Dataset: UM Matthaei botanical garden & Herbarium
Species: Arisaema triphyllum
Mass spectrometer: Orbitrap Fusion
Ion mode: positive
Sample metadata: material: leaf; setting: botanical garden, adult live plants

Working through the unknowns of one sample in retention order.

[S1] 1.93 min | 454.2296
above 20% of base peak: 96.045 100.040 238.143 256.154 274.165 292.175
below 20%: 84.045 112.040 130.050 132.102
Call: C19H36NO11+; most likely C19H35NO11 as [M+H]+. No structure assigned. (p = 0.75).
Fragment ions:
84.045 = C4H6NO+
96.045 = C5H6NO+
100.040 = C4H6NO2+
112.040 = C5H6NO2+
130.050 = C5H8NO3+
132.102 = C6H14NO2+
238.143 = C13H20NO3+
256.154 = C13H22NO4+
274.165 = C13H24NO5+
292.175 = C13H26NO6+

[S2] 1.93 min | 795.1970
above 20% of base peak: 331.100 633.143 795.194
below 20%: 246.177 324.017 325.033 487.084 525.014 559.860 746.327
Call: C33H40NaO21+; most likely C33H40O21 as [M+Na]+. No structure assigned. (p = 0.99).
Candidates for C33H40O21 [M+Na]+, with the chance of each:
quercetin 3-rutinoside-7-galactoside, CC1OC(OCC2OC(Oc3c(-c4ccc(O)c(O)c4)oc4cc(OC5OC(CO)C(O)C(O)C5O)cc(O)c4c3=O)C(O)C(O)C2O)C(O)C(O)C1O (15%)
CC1OC(Oc2cc(O)c3c(=O)c(OC4OC(CO)C(O)C(O)C4O)c(-c4ccc(O)c(O)c4)oc3c2)C(O)C(O)C1OC1OC(CO)C(O)C(O)C1O (6%)
none of these (79%)
Fragment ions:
331.100 = C12H20NaO9+
487.084 = C21H20NaO12+
633.143 = C27H30NaO16+
795.194 = precursor

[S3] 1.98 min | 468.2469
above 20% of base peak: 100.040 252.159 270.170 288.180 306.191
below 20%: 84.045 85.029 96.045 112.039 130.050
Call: Fragments with one fitting formula: 130.050 C5H8NO3+, 112.039 C5H6NO2+, 100.040 C4H6NO2+, 96.045 C5H6NO+, 85.029 C4H5O2+, 84.045 C4H6NO+. Ranked ion formulas (unconfirmed): C24H35N3NaO5+ (88% of fragment height). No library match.

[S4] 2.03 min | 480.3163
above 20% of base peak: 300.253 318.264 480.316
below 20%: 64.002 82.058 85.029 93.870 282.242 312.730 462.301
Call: C23H46NO9+; most likely C23H45NO9 as [M+H]+. No structure assigned. Likely class: Fatty Acyls. (p = 0.88).
Fragment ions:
85.029 = C4H5O2+
282.242 = C17H32NO2+
300.253 = C17H34NO3+
318.264 = C17H36NO4+
480.316 = precursor

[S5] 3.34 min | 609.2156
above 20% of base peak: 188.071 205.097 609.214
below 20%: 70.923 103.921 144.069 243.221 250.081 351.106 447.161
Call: The ion is C27H38NaO14+. This scan alone may not settle the call.

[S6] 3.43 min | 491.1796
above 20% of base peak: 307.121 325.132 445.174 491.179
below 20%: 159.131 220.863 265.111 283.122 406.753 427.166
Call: Neutral losses: CH2O2 to 445.174. Ranked ion formulas (unconfirmed): C19H31N4O9S+ (87% of fragment height). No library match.

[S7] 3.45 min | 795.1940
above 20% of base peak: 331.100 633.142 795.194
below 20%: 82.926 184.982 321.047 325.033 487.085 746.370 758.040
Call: C33H40NaO21+; most likely C33H40O21 as [M+Na]+. No structure assigned. Likely class: Flavonoids. (p = 0.99).
Candidates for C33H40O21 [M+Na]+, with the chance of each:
quercetin 3-rutinoside-7-galactoside, CC1OC(OCC2OC(Oc3c(-c4ccc(O)c(O)c4)oc4cc(OC5OC(CO)C(O)C(O)C5O)cc(O)c4c3=O)C(O)C(O)C2O)C(O)C(O)C1O (15%)
CC1OC(Oc2cc(O)c3c(=O)c(OC4OC(CO)C(O)C(O)C4O)c(-c4ccc(O)c(O)c4)oc3c2)C(O)C(O)C1OC1OC(CO)C(O)C(O)C1O (6%)
none of these (79%)
Fragment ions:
325.033 = C15H10NaO7+
331.100 = C12H20NaO9+
487.085 = C21H20NaO12+
633.142 = C27H30NaO16+
795.194 = precursor

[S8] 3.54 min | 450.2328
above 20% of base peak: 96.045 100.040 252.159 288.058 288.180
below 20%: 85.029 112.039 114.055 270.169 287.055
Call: Tentative composition C20H36NO10+. (p = 0.59).
Candidates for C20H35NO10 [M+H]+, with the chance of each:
CC(C)CC1CC(=O)N(C2CC(O)C(OC3OC(CO)C(O)C(O)C3O)C(CO)O2)C1 (14%)
none of these (86%)
Fragment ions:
85.029 = C4H5O2+
96.045 = C5H6NO+
100.040 = C4H6NO2+
112.039 = C5H6NO2+
114.055 = C5H8NO2+
252.159 = C14H22NO3+
270.169 = C14H24NO4+
288.180 = C14H26NO5+

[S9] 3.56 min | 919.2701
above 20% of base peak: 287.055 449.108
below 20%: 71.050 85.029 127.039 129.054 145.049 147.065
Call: C39H51O25+; most likely C39H50O25 as [M+H]+. No structure assigned. Likely class: Flavonoids. (p = 0.96).
Candidates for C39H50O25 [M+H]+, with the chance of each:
CC1OC(Oc2cc(O)c3c(=O)c(OC4OC(CO)C(O)C(O)C4OC4OC(CO)C(O)C(O)C4OC4OC(CO)C(O)C(O)C4O)c(-c4ccc(O)cc4)oc3c2)C(O)C(O)C1O (8%)
CC1OC(OCC2OC(Oc3c(-c4ccc(O)cc4)oc4cc(OC5OC(CO)C(O)C(O)C5O)cc(O)c4c3=O)C(O)C(OC3OC(CO)C(O)C(O)C3O)C2O)C(O)C(O)C1O (4%)
none of these (88%)
Fragment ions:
71.050 = C4H7O+
85.029 = C4H5O2+
127.039 = C6H7O3+
129.054 = C6H9O3+
145.049 = C6H9O4+
287.055 = C15H11O6+
449.108 = C21H21O11+

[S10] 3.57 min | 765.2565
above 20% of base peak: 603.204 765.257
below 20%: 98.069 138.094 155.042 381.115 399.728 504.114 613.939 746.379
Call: [M+Na]+ of C34H46O18; a weak lead is Eleutheroside E, COc1cc(C2OCC3C(c4cc(OC)c(OC5OC(CO)C(O)C(O)C5O)c(OC)c4)OCC23)cc(OC)c1OC1OC(CO)C(O)C(O)C1O or something close to it. Likely class: Lignan glycosides. (p = 0.65).
Candidates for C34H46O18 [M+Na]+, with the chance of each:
Eleutheroside E, COc1cc(C2OCC3C(c4cc(OC)c(OC5OC(CO)C(O)C(O)C5O)c(OC)c4)OCC23)cc(OC)c1OC1OC(CO)C(O)C(O)C1O (65%)
COc1cc(C2OCC3C(c4cc(OC)c(OC5OC(CO)C(O)C(O)C5O)c(OC)c4)OCC23)cc(CO)c1OC1OC(CO)C(O)C(O)C1O (4%)
none of these (31%)
Fragment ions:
381.115 = C16H22NaO9+
603.204 = C28H36NaO13+
765.257 = precursor

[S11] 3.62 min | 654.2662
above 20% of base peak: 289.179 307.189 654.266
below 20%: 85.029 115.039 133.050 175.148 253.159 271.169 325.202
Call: Fragments with one fitting formula: 133.050 C5H9O4+, 115.039 C5H7O3+. No confident formula. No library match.

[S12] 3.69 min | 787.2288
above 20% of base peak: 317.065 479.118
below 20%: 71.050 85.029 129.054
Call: [M+H]+ of C34H42O21; a weak lead is COc1cc(-c2oc3cc(OC4OC(COC5OC(C)C(O)C(O)C5O)C(O)C(O)C4O)cc(O)c3c(=O)c2OC2OC(CO)C(O)C(O)C2O)ccc1O or something close to it. Likely class: Flavonoids. (p = 0.53).
Candidates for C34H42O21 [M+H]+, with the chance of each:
COc1cc(-c2oc3cc(OC4OC(CO)C(O)C(O)C4O)cc(O)c3c(=O)c2OC2OC(COC3OC(C)C(O)C(O)C3O)C(O)C(O)C2O)ccc1O (12%)
COc1cc(-c2oc3cc(OC4OC(CO)C(O)C(O)C4O)cc(O)c3c(=O)c2OC2OC(CO)C(O)C(O)C2OC2OC(C)C(O)C(O)C2O)ccc1O (6%)
COc1cc(-c2oc3cc(OC4OC(COC5OC(C)C(O)C(O)C5O)C(O)C(O)C4O)cc(O)c3c(=O)c2OC2OC(CO)C(O)C(O)C2O)ccc1O (5%)
COc1ccc(-c2oc3cc(OC4OC(CO)C(O)C(O)C4O)cc(O)c3c(=O)c2OC2OC(COC3OC(C)C(O)C(O)C3O)C(O)C(O)C2O)cc1O (5%)
none of these (72%)
Fragment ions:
71.050 = C4H7O+
85.029 = C4H5O2+
129.054 = C6H9O3+
317.065 = C16H13O7+
479.118 = C22H23O12+

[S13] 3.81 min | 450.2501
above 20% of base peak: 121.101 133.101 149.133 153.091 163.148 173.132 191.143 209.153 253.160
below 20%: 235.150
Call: Fragments with one fitting formula: 173.132 C13H17+, 163.148 C12H19+, 149.133 C11H17+, 133.101 C10H13+, 121.101 C9H13+. No confident formula. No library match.

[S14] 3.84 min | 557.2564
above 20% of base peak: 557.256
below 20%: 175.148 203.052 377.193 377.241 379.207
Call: [M+Na]+ of C25H42O12; a weak lead is CC1=C(C=CC(C)OC2OC(CO)C(O)C(O)C2O)C(C)(C)CC(OC2OC(CO)C(O)C(O)C2O)C1 or something close to it. Likely class: Prenol lipids. (p = 0.61).
Candidates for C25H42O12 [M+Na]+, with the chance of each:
CC1=C(C=CC(C)OC2OC(CO)C(O)C(O)C2O)C(C)(C)CC(OC2OC(CO)C(O)C(O)C2O)C1 (61%)
none of these (39%)
Fragment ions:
175.148 = C13H19+
203.052 = C6H12NaO6+
377.193 = C19H30NaO6+
557.256 = precursor

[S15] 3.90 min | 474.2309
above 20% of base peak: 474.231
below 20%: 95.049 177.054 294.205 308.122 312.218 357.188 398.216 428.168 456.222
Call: Neutral losses: H2O to 456.222. Fragments with one fitting formula: 95.049 C6H7O+. No confident formula. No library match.
